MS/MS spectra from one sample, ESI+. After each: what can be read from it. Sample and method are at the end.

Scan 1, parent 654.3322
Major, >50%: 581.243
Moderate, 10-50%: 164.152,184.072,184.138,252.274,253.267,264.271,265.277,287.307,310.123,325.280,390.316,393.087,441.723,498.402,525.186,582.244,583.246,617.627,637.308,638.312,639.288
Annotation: Ion formula probably C33H54NO8P2+. The call may need more than this one scan. Observed at 520 s.

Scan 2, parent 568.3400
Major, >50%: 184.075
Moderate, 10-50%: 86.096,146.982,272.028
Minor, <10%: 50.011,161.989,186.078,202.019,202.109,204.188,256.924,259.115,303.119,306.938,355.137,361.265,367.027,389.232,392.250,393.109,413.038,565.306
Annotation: Fragments: 146.982 C4H4O4P+, 86.096 C5H12N+. A weak lead: LPC 22:6, C30H50NO7P, [M+H]+. Estimated probability 0.57. Observed at 388 s.

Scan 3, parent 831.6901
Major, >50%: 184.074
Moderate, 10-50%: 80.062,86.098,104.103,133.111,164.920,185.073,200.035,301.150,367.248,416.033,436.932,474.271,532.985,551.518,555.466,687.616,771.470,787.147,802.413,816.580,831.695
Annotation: Probably SM 42:0;O4, C47H97N2O8P, as [M+H-H2O]+. This scan alone may not settle the call. Estimated probability 0.70. Observed at 394 s.

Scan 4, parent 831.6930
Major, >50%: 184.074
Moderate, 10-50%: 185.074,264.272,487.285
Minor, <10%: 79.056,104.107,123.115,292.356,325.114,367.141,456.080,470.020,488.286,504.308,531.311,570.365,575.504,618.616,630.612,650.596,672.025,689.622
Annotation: Likely formula C47H95N2O7P ([M+H]+, ion C47H96N2O7P+). Estimated probability 0.74. Observed at 444 s.

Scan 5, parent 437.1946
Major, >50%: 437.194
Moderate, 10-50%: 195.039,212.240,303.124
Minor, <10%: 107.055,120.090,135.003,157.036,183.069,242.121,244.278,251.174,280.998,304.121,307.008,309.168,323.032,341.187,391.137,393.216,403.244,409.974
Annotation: Ion formula probably C24H30NaO6+. This scan alone may not settle the call. Observed at 360 s.

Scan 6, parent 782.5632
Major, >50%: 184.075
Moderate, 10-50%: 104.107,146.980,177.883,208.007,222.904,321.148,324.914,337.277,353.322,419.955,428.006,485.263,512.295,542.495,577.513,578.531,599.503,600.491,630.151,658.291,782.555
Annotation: A weak lead: PC 36:4, C44H80NO8P, [M+H]+. This scan alone may not settle the call. Estimated probability 0.60. Observed at 414 s.

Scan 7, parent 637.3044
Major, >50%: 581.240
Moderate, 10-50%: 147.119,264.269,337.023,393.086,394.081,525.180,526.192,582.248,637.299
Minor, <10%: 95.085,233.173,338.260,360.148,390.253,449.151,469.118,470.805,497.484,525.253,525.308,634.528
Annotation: Precursor loses C4H8 to 581.240. No confident formula. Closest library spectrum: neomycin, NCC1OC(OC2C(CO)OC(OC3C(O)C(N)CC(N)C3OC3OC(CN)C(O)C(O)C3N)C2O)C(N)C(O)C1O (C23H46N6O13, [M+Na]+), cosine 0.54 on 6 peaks; too weak to name it. Observed at 519 s.

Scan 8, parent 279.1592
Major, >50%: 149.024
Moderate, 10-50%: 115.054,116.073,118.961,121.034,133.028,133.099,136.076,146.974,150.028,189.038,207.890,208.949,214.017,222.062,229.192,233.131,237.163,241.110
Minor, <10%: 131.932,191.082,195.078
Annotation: Precursor loses C6H10O4 to 133.099. Main product ions: 149.024 C8H5O3+, 133.028 C8H5O2+. Likely formula C16H22O4 ([M+H]+, ion C16H23O4+). Much of the strong signal is not assigned to this ion. Observed at 133 s.

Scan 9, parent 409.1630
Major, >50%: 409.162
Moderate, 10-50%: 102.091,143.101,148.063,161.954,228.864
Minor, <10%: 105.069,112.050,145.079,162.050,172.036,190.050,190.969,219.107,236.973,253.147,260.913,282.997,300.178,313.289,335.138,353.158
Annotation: Ion formula probably C22H26NaO6+. This scan alone may not settle the call. Observed at 340 s.

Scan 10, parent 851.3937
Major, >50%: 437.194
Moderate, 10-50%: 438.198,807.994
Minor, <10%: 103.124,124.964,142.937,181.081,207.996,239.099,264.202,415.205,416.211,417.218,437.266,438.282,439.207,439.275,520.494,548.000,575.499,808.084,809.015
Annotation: Ion formula probably C48H60NaO12+. Estimated probability 0.79. Observed at 363 s.

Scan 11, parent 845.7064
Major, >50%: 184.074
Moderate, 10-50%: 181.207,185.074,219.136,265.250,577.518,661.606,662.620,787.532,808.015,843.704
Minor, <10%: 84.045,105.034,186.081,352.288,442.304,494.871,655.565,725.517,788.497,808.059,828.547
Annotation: A weak lead: PC O-40:2, C48H94NO7P, [M+NH4]+. This scan alone may not settle the call. Estimated probability 0.69. Observed at 483 s.

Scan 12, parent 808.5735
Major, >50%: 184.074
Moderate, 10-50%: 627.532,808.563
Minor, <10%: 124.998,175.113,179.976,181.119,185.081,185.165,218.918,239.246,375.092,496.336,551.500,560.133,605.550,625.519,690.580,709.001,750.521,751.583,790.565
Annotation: Ion formula probably C42H83NO11P+. Estimated probability 0.57. Observed at 467 s.
Ranked candidates for C42H82NO11P [M+H]+: CCCCCCCCCCCCCCCC(=O)OCC(COP(=O)([O-])OCC[N+](C)(C)C)OC(=O)CCCCCCCC1OOC(CCCCCCCC)O1 0.45 | other 0.55

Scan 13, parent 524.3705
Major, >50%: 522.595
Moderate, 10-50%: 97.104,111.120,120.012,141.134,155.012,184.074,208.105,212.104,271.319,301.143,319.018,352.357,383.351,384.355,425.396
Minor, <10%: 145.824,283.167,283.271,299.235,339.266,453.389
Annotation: Precursor loses C2H8NO4P to 383.351. Assigned ions: 383.351 C24H47O3+, 352.357 C23H46NO+, 212.104 C7H19NO4P+. Ion formula probably C26H55NO7P+. Observed at 506 s.

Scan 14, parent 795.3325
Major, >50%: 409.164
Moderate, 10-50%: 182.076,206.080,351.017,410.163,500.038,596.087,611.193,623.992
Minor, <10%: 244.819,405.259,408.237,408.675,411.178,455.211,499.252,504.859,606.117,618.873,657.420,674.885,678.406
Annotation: Likely formula C22H26O6 ([2M+Na]+, ion C44H52NaO12+). This ion alone may not settle the call. Estimated probability 0.71. Observed at 341 s.

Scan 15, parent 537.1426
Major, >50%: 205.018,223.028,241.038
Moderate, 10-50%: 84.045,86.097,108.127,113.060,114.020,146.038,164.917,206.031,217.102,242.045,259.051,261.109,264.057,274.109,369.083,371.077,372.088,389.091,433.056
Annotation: Small ions: 113.060 C6H9O2+, 86.097 C5H12N+, 84.045 C4H6NO+. No confident formula. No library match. Observed at 201 s.

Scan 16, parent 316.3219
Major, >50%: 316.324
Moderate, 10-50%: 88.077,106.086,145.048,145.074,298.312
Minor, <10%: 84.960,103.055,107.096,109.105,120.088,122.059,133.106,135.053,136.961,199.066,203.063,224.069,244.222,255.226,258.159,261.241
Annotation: Precursor loses H2O to 298.312. Small ions: 106.086 C4H12NO2+, 103.055 C8H7+. No confident formula. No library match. Observed at 390 s.

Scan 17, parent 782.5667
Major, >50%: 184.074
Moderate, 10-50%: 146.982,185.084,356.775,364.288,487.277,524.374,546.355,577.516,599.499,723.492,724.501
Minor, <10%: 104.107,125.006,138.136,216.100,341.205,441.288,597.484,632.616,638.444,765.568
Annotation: Precursor loses C3H9N to 723.492. Fragment formulas: 723.492 C41H72O8P+, 599.499 C39H67O4+, 577.516 C37H69O4+, 546.355 C28H53NO7P+, 524.374 C26H55NO7P+, 487.277 C25H44O7P+. Likely formula C44H80NO8P ([M+H]+, ion C44H81NO8P+). Class: Glycerophospholipids. Estimated probability 0.90. Observed at 445 s.

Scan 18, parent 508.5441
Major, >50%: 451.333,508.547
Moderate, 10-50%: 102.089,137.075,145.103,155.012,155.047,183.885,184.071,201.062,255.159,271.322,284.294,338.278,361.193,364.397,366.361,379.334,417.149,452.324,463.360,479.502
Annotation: Ion formula probably C34H70NO+. This scan alone may not settle the call. Much of the strong signal is not assigned to this ion. Observed at 503 s.

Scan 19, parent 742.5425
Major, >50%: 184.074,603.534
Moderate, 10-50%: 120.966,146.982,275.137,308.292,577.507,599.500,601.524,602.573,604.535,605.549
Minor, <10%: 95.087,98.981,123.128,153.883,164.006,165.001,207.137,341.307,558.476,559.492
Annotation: Precursor loses C2H8NO4P to 601.524. Assigned ions: 605.549 C39H73O4+, 603.534 C39H71O4+, 599.500 C39H67O4+. Ion formula probably C41H77NO8P+. Estimated probability 0.57. Observed at 523 s.

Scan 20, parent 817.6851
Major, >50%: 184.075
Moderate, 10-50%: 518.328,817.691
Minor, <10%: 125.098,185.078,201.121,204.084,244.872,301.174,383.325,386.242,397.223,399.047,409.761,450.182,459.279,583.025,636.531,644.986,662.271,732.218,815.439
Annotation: Ion formula probably C46H94N2O7P+. This scan alone may not settle the call. Estimated probability 0.71. Observed at 404 s.

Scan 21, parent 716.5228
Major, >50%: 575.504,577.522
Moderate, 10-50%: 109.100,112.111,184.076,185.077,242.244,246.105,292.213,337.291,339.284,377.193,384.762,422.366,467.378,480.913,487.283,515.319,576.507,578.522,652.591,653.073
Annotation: Precursor loses C2H8NO4P to 575.504. Ion formula probably C39H75NO8P+. Observed at 447 s.

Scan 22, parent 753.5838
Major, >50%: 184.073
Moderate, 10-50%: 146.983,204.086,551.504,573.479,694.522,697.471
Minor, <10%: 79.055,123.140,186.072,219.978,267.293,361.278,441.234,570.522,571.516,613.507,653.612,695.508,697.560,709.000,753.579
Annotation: Ion formula probably C43H82N2O6P+. This scan alone may not settle the call. Estimated probability 0.66. Observed at 518 s.

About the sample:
Study organism: Homo sapiens
Instrument: maXis
Preparation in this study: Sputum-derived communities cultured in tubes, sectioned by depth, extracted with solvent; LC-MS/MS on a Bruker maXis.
Treatment: tobramycin
Material: sputum culture section
Dataset: 3D WinCF Tubes
Tags: cystic fibrosis
Repository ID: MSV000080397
